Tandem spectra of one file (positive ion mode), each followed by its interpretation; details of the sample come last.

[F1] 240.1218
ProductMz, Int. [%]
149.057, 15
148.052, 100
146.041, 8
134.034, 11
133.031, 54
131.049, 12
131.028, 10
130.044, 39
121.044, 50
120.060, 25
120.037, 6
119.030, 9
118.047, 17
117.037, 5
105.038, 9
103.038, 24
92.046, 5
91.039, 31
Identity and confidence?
Ion formula probably C12H18NO4+. Much of the strong signal is not assigned to this ion. tR 16 s.

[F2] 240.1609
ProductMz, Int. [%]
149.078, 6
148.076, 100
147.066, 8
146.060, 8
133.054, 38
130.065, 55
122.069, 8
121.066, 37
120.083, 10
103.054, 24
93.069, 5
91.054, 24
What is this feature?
No formula scored well. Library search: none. tR 17 s.

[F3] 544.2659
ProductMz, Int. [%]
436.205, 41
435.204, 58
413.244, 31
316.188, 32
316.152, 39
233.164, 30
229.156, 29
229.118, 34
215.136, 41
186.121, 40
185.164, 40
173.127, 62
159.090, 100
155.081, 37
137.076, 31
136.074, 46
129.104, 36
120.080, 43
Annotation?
By mass alone: 159.090 C10H11N2+, 120.080 C8H10N+. No formula scored well. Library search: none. tR 227 s.

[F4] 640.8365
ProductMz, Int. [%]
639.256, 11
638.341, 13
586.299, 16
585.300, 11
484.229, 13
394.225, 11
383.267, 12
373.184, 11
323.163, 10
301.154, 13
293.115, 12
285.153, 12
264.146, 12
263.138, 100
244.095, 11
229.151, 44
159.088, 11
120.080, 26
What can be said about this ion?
By mass alone: 120.080 C8H10N+. No formula scored well. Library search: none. tR 249 s.

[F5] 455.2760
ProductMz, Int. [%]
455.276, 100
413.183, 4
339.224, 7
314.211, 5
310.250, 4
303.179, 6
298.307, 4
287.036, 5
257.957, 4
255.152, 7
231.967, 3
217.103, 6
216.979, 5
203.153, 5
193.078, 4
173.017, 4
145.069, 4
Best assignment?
Ion formula C26H40NaO5+; adduct and structure open. This ion alone may not settle the call. tR 451 s.

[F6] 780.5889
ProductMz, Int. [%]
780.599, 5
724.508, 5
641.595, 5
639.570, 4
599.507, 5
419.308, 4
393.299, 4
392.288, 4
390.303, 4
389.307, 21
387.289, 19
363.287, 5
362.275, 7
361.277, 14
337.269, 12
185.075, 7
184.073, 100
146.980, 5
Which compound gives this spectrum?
Ion formula probably C45H83NO7P+. tR 520 s.
Assigned peaks: 361.277 = C26H35N+•; 363.287 = C23H39O3+; 387.289 = C25H39O3+; 389.307 = C28H39N+•; 639.570 = C43H75O3+

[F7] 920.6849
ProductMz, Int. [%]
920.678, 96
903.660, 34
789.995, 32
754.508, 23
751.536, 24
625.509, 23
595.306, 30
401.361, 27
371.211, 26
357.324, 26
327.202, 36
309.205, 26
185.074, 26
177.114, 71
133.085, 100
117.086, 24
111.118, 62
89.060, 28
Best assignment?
Precursor loses NH3 to 903.660. By mass alone: 89.060 C4H9O2+. No formula scored well. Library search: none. tR 536 s.

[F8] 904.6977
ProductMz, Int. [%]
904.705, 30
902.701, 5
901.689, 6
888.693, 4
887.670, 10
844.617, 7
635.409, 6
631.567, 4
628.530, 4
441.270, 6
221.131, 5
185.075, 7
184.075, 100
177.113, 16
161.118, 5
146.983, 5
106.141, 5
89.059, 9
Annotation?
Tentatively the lipid PC 42:1;O2 (C50H98NO10P, [M+H]+). tR 584 s.
Assigned peaks: 146.983 = C4H4O4P+; 221.131 = C17H17+; 887.670 = C50H96O10P+ (NH3 lost)

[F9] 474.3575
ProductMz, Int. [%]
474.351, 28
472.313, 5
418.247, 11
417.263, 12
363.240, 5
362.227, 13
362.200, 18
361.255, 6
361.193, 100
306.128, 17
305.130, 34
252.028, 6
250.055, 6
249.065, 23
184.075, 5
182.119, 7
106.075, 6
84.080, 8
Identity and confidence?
Ion formula probably C29H48NO4+. A better scan would help confirm this. Much of the strong signal is not assigned to this ion. tR 585 s.

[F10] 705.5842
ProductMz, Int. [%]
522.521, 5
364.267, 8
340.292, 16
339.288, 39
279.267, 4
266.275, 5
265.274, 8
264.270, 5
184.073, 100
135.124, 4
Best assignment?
Tentatively the lipid SM 34:0;O2 (C39H81N2O6P, [M+H]+). A better scan would help confirm this. tR 664 s.
Assigned peaks: 339.288 = C21H39O3+; 522.521 = C34H68NO2+

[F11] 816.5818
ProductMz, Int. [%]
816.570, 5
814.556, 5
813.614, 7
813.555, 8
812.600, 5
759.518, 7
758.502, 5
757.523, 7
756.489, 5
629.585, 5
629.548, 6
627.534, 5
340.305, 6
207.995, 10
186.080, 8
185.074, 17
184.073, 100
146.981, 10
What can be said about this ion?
Ion formula probably C46H84NNaO7P+. A better scan would help confirm this. tR 786 s.
Assigned peaks: 146.981 = C2H5NaO4P+; 629.585 = C42H77O3+; 758.502 = C42H74NNaO7P+ (C4H10 lost)

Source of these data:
Organism or sample type: Homo sapiens
Acquired on: maXis
This injection: method: Bruker maXis Impact II, C18 reversed-phase LC-MS/MS; extract: ethyl acetate and methanol; clinical group: cystic fibrosis; material: sputum
Data set: Longitudinal CF Sputum Samples
MassIVE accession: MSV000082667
